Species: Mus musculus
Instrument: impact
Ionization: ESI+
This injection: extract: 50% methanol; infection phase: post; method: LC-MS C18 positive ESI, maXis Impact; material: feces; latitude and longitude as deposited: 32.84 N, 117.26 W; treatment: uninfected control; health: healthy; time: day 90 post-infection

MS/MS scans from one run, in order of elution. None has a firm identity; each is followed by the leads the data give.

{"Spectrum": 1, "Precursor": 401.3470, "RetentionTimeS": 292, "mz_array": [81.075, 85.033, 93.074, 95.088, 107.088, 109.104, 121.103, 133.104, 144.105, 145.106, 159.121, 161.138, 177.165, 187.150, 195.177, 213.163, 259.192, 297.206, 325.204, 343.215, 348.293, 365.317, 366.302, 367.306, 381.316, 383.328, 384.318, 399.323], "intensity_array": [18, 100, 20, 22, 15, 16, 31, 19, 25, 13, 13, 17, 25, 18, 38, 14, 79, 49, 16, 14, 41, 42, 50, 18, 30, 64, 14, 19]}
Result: No formula scored well. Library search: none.

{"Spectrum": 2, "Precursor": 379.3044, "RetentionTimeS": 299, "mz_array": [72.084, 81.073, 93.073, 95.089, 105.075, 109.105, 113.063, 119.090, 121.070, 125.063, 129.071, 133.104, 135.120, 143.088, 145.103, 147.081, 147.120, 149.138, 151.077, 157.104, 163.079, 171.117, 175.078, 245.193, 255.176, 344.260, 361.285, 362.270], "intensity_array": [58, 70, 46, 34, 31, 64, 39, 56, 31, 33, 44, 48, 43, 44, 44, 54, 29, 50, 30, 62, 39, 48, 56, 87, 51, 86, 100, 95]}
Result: No formula scored well. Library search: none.

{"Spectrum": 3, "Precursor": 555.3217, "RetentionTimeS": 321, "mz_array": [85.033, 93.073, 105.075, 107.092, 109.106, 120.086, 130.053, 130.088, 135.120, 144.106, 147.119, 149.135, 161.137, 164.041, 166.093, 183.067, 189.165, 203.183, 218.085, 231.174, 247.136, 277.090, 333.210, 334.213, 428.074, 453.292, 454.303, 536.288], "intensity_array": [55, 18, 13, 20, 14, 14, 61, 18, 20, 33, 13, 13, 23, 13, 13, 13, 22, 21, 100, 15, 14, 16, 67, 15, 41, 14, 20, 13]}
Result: No formula scored well. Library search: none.

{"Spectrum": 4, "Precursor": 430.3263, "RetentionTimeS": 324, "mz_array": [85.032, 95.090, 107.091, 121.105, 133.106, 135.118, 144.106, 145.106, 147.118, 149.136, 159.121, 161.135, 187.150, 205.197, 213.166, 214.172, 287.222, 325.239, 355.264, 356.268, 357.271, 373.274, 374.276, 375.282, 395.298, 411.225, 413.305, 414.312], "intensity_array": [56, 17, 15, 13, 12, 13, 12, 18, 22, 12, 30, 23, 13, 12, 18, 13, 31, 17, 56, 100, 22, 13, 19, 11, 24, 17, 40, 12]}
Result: No formula scored well. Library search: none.

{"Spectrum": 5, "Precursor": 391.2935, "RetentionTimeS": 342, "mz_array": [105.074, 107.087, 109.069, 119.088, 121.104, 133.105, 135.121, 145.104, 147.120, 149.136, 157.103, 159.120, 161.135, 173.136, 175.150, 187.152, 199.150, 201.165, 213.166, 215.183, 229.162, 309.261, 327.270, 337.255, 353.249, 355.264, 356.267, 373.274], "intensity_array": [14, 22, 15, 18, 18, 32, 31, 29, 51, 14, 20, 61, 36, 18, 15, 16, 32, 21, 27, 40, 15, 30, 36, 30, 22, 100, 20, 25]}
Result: No formula scored well. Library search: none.

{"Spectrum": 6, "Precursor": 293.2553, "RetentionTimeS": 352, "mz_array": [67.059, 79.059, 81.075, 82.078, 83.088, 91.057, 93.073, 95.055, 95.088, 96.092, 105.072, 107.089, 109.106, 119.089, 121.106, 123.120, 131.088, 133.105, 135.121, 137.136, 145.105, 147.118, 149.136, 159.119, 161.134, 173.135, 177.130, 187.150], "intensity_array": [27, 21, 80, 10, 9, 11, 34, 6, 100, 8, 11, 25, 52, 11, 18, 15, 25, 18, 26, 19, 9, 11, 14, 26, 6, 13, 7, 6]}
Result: No formula scored well. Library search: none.

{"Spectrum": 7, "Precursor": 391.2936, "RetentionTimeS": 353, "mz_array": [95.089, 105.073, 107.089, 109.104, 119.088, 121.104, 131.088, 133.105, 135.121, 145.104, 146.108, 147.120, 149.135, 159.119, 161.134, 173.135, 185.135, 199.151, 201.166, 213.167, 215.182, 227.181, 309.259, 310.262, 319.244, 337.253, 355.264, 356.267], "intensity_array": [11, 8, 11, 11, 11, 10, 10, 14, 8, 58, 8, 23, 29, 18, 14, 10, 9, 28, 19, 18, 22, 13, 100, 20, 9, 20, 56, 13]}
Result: No formula scored well. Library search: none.

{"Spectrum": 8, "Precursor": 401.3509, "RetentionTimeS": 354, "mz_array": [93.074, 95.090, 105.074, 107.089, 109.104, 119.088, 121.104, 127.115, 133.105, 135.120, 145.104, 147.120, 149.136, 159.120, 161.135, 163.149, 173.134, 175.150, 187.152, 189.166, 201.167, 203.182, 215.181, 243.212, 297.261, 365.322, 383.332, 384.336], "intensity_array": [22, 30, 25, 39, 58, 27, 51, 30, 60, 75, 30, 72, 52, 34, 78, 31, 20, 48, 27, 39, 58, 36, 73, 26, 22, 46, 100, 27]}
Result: No formula scored well. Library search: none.

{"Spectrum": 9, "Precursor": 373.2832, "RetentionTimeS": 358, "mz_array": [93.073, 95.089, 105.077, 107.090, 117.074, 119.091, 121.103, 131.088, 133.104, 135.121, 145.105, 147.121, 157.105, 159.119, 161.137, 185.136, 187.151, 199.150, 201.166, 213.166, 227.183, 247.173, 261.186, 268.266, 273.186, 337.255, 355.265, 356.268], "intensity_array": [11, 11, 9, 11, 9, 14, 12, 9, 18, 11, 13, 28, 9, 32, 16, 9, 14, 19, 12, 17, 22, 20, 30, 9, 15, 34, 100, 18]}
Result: No formula scored well. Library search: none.

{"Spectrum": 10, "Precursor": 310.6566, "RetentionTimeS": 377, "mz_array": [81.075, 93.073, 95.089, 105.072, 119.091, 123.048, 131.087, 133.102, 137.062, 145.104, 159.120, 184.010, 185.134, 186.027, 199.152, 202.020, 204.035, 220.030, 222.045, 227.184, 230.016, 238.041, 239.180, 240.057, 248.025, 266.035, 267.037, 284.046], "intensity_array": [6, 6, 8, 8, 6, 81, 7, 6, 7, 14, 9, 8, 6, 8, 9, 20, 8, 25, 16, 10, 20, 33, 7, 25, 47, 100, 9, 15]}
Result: No formula scored well. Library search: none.

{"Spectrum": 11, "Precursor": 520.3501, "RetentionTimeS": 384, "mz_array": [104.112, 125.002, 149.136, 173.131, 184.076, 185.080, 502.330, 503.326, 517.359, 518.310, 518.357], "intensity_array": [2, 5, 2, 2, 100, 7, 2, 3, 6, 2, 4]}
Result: Candidate ion formulas, none certain: C26H50NO9+ 0.52. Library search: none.

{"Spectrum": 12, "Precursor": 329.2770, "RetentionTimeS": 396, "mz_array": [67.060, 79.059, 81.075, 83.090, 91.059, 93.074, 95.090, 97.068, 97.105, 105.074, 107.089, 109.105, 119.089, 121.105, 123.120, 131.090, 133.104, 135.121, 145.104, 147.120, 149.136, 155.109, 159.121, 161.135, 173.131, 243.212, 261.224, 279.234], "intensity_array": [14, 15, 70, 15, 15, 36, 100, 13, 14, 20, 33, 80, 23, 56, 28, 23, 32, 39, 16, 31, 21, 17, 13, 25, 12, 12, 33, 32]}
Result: No formula scored well. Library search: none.

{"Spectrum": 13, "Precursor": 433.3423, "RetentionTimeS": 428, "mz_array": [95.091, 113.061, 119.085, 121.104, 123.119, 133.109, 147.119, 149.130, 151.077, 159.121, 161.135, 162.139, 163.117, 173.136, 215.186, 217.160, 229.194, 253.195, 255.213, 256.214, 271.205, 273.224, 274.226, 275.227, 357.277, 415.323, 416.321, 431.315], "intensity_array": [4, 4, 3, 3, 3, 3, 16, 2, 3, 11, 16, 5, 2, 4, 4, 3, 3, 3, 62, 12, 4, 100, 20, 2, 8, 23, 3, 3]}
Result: Candidate ion formulas, none certain: C26H45N2O3+ 0.13. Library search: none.

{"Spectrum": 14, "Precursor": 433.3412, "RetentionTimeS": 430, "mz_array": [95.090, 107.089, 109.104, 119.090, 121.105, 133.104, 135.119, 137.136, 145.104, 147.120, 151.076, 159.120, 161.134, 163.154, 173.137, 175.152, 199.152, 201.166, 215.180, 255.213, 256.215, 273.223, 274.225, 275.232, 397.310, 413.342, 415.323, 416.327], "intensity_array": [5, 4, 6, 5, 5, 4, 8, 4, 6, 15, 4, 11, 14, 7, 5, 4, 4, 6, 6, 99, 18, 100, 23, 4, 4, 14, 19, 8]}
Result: No formula scored well. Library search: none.

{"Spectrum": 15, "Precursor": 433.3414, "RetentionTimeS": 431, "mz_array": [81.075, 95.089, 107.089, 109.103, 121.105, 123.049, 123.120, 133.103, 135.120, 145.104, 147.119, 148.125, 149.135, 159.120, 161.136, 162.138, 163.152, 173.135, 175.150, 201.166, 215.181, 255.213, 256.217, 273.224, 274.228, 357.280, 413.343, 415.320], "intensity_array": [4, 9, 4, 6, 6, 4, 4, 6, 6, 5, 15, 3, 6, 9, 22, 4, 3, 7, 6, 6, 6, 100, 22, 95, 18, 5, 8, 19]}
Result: Candidate ion formulas, none certain: C26H45N2O3+ 0.09. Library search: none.

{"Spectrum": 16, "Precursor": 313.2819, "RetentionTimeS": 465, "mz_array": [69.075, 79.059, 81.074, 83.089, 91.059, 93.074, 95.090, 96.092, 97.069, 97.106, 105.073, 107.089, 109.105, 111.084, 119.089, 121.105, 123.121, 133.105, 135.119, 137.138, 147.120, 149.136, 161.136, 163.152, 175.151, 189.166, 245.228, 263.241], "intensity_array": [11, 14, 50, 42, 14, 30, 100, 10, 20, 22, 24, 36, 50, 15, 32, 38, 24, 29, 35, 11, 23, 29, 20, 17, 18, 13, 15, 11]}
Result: No formula scored well. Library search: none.

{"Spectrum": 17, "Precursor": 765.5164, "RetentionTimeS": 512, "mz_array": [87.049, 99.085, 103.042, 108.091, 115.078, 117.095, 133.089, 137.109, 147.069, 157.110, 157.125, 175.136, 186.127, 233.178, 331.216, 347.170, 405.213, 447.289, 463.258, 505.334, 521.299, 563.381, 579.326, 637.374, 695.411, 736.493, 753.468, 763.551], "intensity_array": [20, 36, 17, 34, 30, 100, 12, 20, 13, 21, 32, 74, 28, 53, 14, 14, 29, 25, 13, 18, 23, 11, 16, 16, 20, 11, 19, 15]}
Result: No formula scored well. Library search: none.

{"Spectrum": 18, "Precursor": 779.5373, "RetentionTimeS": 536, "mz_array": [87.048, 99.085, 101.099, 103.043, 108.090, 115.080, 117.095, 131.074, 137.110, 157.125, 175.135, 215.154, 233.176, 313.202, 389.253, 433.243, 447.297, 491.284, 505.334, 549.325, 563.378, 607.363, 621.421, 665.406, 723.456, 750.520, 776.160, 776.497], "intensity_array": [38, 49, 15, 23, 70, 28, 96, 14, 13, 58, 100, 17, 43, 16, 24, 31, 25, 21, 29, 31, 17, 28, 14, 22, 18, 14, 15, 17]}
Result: No formula scored well. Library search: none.

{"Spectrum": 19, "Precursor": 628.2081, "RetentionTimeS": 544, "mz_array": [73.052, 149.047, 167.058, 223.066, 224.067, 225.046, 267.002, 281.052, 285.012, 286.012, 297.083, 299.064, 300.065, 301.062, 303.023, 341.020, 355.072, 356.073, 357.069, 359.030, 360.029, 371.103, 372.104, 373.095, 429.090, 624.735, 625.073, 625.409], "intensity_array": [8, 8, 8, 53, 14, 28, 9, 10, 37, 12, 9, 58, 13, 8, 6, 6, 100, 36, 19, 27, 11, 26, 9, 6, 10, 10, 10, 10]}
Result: Reads as siloxane background ion. A better scan would help confirm this.
